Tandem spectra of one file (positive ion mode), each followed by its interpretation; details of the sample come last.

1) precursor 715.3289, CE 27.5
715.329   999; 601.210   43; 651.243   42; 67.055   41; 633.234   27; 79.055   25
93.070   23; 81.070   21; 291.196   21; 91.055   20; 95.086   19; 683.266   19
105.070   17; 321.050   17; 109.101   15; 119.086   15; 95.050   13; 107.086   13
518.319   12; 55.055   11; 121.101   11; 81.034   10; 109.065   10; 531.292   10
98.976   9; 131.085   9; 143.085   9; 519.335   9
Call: Small ions: 131.085 C10H11+, 121.101 C9H13+, 119.086 C9H11+, 109.101 C8H13+, 109.065 C7H9O+, 107.086 C8H11+, 105.070 C8H9+, 95.086 C7H11+, 95.050 C6H7O+, 93.070 C7H9+, 91.055 C7H7+, 81.070 C6H9+, 81.034 C5H5O+. Possible markers: 91.055 (benzyl or tropylium). No confident formula. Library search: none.

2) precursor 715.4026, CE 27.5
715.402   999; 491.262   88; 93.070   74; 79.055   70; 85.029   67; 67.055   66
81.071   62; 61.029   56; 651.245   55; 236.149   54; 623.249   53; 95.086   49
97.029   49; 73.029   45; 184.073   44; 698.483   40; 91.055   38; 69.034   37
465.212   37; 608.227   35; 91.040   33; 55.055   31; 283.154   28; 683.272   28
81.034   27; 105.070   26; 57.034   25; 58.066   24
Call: Small ions: 105.070 C8H9+, 97.029 C5H5O2+, 95.086 C7H11+, 93.070 C7H9+, 91.055 C7H7+, 91.040 C3H7O3+, 85.029 C4H5O2+, 81.071 C6H9+, 81.034 C5H5O+, 79.055 C6H7+. Possible markers: 91.055 (benzyl or tropylium). No confident formula. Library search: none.

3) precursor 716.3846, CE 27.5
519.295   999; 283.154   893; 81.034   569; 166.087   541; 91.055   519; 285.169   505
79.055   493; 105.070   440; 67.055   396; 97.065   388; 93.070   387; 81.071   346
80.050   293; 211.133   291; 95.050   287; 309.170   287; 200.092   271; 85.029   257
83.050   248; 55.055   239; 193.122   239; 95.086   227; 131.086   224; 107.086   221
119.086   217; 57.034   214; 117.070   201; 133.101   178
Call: Small ions: 133.101 C10H13+, 131.086 C10H11+, 119.086 C9H11+, 117.070 C9H9+, 107.086 C8H11+, 105.070 C8H9+, 97.065 C6H9O+, 95.086 C7H11+, 95.050 C6H7O+, 93.070 C7H9+, 91.055 C7H7+, 85.029 C4H5O2+, 83.050 C5H7O+, 81.071 C6H9+, 81.034 C5H5O+, 80.050 C5H6N+, 79.055 C6H7+. Possible markers: 91.055 (benzyl or tropylium). Tentative formulas, best first: C35H58NO14+ (91% of fragment height). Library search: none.

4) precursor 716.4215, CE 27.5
67.055   999 [C5H7+]; 519.332   936 [C30H47O7+]; 291.195   925 [C18H27O3+]; 109.102   772 [C8H13+]; 229.143   727 [C12H21O4+]; 365.232   398 [C21H33O5+]
81.071   264 [C6H9+]; 69.071   227 [C5H9+]; 91.055   220 [C7H7+]; 55.055   217 [C4H7+]; 79.055   205 [C6H7+]; 173.117   193 [C9H17O3+]
93.070   190 [C7H9+]; 119.086   164 [C9H11+]; 223.133   161 [C13H19O3+]; 273.185   157 [C18H25O2+]; 83.086   142 [C6H11+]; 57.034   122 [C3H5O+]
95.086   121 [C7H11+]; 107.086   121 [C8H11+]; 105.070   120 [C8H9+]; 520.335   118; 97.102   102 [C7H13+]; 125.096   93 [C8H13O+]
95.050   84 [C6H7O+]; 97.029   82 [C5H5O2+]; 69.034   81 [C4H5O+]; 81.034   79 [C5H5O+]
Call: Best ion formula, uncertain: C36H62NO13+.

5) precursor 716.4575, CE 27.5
67.055   999 [C5H7+]; 461.326   999 [C28H45O5+]; 519.367   819; 93.070   638 [C7H9+]; 109.102   625 [C8H13+]; 79.055   565 [C6H7+]
81.071   392 [C6H9+]; 307.227   339 [C19H31O3+]; 91.055   318 [C7H7+]; 95.086   289 [C7H11+]; 121.101   271 [C9H13+]; 71.050   224 [C4H7O+]
287.185   192; 107.086   179 [C8H11+]; 119.086   173 [C9H11+]; 55.055   162 [C4H7+]; 135.117   154 [C10H15+]; 105.070   127 [C8H9+]
137.096   114 [C9H13O+]; 520.371   114; 69.071   113 [C5H9+]; 57.034   105 [C3H5O+]; 145.101   97 [C11H13+]; 462.329   97
487.340   93; 83.086   89 [C6H11+]; 173.118   83 [C9H17O3+]; 131.086   79 [C10H11+]
Call: Ion C37H66NO12+, likely [M+NH4]+ of C37H62O12; structure open.

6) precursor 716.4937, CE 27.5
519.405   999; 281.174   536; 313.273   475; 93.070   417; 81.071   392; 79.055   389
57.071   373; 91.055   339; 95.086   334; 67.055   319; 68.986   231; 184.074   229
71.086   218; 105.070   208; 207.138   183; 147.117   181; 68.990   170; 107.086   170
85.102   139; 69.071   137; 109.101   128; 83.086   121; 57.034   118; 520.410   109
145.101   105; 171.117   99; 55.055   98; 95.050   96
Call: Small ions: 171.117 C13H15+, 147.117 C11H15+, 109.101 C8H13+, 107.086 C8H11+, 105.070 C8H9+, 95.086 C7H11+, 95.050 C6H7O+, 93.070 C7H9+, 91.055 C7H7+, 85.102 C6H13+, 83.086 C6H11+, 81.071 C6H9+, 79.055 C6H7+, 71.086 C5H11+, 69.071 C5H9+. Possible markers: 91.055 (benzyl or tropylium). No confident formula. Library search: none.

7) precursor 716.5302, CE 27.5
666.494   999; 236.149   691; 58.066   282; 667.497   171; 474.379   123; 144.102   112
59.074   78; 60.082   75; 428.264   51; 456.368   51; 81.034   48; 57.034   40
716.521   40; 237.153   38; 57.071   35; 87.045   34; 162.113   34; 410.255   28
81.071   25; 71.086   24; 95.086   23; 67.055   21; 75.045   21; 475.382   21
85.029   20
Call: Tentative formulas, best first: C39H74NO10+ (59% of fragment height). Under C39H74NO10+: fragment formulas: 666.494 C38H68NO8+, 474.379 C26H52NO6+, 456.368 C26H50NO5+, 428.264 C22H38NO7+, 236.149 C10H22NO5+, 144.102 C7H14NO2+, 81.034 C5H5O+, 60.082 C3H10N+, 58.066 C3H8N+, 57.034 C3H5O+. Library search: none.

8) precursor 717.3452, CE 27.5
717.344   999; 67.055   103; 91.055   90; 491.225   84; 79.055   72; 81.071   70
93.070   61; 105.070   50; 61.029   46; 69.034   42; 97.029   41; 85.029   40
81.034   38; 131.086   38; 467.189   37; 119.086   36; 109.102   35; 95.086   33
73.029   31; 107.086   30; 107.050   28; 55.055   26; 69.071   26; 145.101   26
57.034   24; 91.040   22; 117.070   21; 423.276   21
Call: Small ions: 145.101 C11H13+, 131.086 C10H11+, 119.086 C9H11+, 117.070 C9H9+, 109.102 C8H13+, 107.086 C8H11+, 107.050 C7H7O+, 105.070 C8H9+, 97.029 C5H5O2+, 95.086 C7H11+, 93.070 C7H9+, 91.055 C7H7+, 91.040 C3H7O3+, 85.029 C4H5O2+, 81.071 C6H9+, 79.055 C6H7+. Possible markers: 91.055 (benzyl or tropylium). No confident formula. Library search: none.

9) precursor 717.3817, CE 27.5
717.381   999 [precursor]; 491.262   109 [C25H40NaO8+]; 61.029   74 [C2H5O2+]; 85.029   65 [C4H5O2+]; 93.070   61 [C7H9+]; 79.055   59 [C6H7+]
67.055   58 [C5H7+]; 97.029   54 [C5H5O2+]; 81.071   50 [C6H9+]; 73.029   49 [C3H5O2+]; 467.188   38 [C21H32NaO10+]; 95.086   37 [C7H11+]
69.034   36 [C4H5O+]; 91.040   34 [C3H7O3+]; 91.055   31 [C7H7+]; 81.034   28 [C5H5O+]; 57.034   27 [C3H5O+]; 121.101   26 [C9H13+]
101.024   23 [C4H5O3+]; 105.070   21 [C8H9+]; 55.055   20 [C4H7+]; 107.086   19 [C8H11+]; 243.084   17 [C9H16NaO6+]; 109.101   15 [C8H13+]
127.039   15 [C6H7O3+]; 119.086   14 [C9H11+]; 520.371   14; 69.071   13 [C5H9+]
Call: Best ion formula, uncertain: C37H58NaO12+.

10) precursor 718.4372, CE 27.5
67.055   999 [C5H7+]; 109.102   693 [C8H13+]; 229.144   564 [C12H21O4+]; 423.274   482 [C24H39O6+]; 81.071   414 [C6H9+]; 93.071   332 [C7H9+]
91.055   285 [C7H7+]; 79.055   260 [C6H7+]; 503.337   243; 107.086   224 [C8H11+]; 173.118   213 [C9H17O3+]; 275.201   206 [C18H27O2+]
105.070   198 [C8H9+]; 55.055   196 [C4H7+]; 95.086   190 [C7H11+]; 69.071   168 [C5H9+]; 119.086   147 [C9H11+]; 349.238   140 [C21H33O4+]
409.259   131 [C23H37O6+]; 57.034   129 [C3H5O+]; 83.086   114 [C6H11+]; 131.086   107 [C10H11+]; 227.128   101 [C12H19O4+]; 149.097   99 [C10H13O+]
121.102   98 [C9H13+]; 145.101   97 [C11H13+]; 81.034   96 [C5H5O+]; 117.070   95 [C9H9+]
Call: Ion C36H64NO13+, likely [M+NH4]+ of C36H60O13; structure open.

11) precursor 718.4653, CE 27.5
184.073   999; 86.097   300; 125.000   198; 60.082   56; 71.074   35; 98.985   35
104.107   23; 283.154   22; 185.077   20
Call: Tentative formulas, best first: C37H69NO10P+ (79% of fragment height). Top candidate: [M+H]+ of C37H68NO10P. Under C37H69NO10P+: main product ions: 184.073 C5H15NO4P+, 125.000 C2H6O4P+, 86.097 C5H12N+, 60.082 C3H10N+. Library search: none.

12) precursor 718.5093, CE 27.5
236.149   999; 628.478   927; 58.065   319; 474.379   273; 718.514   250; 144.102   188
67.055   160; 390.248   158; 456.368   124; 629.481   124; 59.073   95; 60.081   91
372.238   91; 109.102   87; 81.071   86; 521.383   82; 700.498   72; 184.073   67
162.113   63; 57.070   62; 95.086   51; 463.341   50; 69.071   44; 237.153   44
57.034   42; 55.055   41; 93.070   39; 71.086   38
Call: Small ions: 162.113 C7H16NO3+, 144.102 C7H14NO2+, 109.102 C8H13+, 95.086 C7H11+, 81.071 C6H9+, 60.081 C3H10N+, 58.065 C3H8N+, 57.070 C4H9+. No confident formula. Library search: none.

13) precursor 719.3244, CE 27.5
719.324   999 [precursor]; 493.204   96 [C23H34NaO10+]; 467.188   56 [C21H32NaO10+]; 61.029   55 [C2H5O2+]; 85.029   53 [C4H5O2+]; 97.029   45 [C5H5O2+]
73.029   39 [C3H5O2+]; 69.034   37 [C4H5O+]; 91.055   36 [C7H7+]; 81.034   34 [C5H5O+]; 93.070   32 [C7H9+]; 105.070   32 [C8H9+]
79.055   31 [C6H7+]; 91.040   31 [C3H7O3+]; 81.071   29 [C6H9+]; 101.024   25 [C4H5O3+]; 67.055   24 [C5H7+]; 57.034   23 [C3H5O+]
119.086   22 [C9H11+]; 133.064   20 [C9H9O+]; 163.112   20 [C11H15O+]; 243.085   19 [C9H16NaO6+]; 145.101   18 [C11H13+]; 107.050   17 [C7H7O+]
123.081   17 [C8H11O+]; 95.086   15 [C7H11+]; 55.019   14 [C3H3O+]; 55.055   14 [C4H7+]
Call: Best ion formula, uncertain: C35H52NaO14+.

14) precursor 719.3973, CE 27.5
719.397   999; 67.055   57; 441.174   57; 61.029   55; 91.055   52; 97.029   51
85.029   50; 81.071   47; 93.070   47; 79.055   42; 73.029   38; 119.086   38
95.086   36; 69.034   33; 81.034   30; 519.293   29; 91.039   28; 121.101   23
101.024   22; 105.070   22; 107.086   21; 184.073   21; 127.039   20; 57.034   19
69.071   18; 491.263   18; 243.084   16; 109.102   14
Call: Small ions: 127.039 C6H7O3+, 121.101 C9H13+, 119.086 C9H11+, 109.102 C8H13+, 107.086 C8H11+, 105.070 C8H9+, 101.024 C4H5O3+, 97.029 C5H5O2+, 95.086 C7H11+, 93.070 C7H9+, 91.055 C7H7+, 91.039 C3H7O3+, 85.029 C4H5O2+, 81.071 C6H9+, 81.034 C5H5O+, 79.055 C6H7+. Possible markers: 91.055 (benzyl or tropylium). No confident formula. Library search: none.

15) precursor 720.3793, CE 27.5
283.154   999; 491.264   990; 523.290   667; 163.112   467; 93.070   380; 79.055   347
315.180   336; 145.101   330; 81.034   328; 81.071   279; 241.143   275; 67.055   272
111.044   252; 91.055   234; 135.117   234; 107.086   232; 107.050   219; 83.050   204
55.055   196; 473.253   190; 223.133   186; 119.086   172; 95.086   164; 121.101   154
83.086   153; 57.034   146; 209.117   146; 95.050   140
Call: Small ions: 163.112 C11H15O+, 145.101 C11H13+, 135.117 C10H15+, 121.101 C9H13+, 119.086 C9H11+, 111.044 C6H7O2+, 107.086 C8H11+, 107.050 C7H7O+, 95.086 C7H11+, 95.050 C6H7O+, 93.070 C7H9+, 91.055 C7H7+, 83.086 C6H11+, 83.050 C5H7O+, 81.071 C6H9+, 81.034 C5H5O+, 79.055 C6H7+. Possible markers: 91.055 (benzyl or tropylium). No confident formula. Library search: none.

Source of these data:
Study organism: Lygodium japonicum
Acquired on: Q Exactive
Dataset: Reference metabolome of Lygodium japonicum, several tissues, redundant spectra removed
